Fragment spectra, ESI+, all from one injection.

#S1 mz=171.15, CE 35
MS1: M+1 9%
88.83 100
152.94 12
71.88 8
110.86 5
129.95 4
Tentative composition C9H19N2O+. The call may need more than this one scan. Elutes at 31.9 min.

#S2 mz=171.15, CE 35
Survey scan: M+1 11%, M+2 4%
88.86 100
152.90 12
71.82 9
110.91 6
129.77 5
Tentative composition C9H19N2O+. The call may need more than this one scan. Elutes at 32.0 min.

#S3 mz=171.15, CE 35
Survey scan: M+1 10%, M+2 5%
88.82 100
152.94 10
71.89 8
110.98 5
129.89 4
Tentative composition C9H19N2O+. The call may need more than this one scan. Elutes at 32.0 min.

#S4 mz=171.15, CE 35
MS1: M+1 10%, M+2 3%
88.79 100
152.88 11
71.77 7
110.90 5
Tentative composition C9H19N2O+. The call may need more than this one scan. Elutes at 32.0 min.

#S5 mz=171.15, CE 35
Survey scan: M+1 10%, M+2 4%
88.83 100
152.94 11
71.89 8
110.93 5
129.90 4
Tentative composition C9H19N2O+. The call may need more than this one scan. Elutes at 32.1 min.

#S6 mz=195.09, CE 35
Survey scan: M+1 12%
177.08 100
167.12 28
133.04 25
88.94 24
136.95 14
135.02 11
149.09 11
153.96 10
Tentative composition C8H11N4O2+. The call may need more than this one scan. Elutes at 32.1 min.

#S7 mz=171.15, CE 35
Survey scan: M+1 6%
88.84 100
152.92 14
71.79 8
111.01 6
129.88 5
Tentative composition C9H19N2O+. The call may need more than this one scan. Elutes at 32.1 min.

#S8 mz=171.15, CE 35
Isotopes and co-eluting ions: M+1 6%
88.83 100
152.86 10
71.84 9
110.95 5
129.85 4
Tentative composition C9H19N2O+. The call may need more than this one scan. Elutes at 32.1 min.

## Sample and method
Species named by the depositors: Solanum lycopersicum
Instrument: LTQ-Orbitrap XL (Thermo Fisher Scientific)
Sample: tissue: fruit; dev stage: stage 2 fruit; isolate: KTP001; organism: Solanum lycopersicum
Study: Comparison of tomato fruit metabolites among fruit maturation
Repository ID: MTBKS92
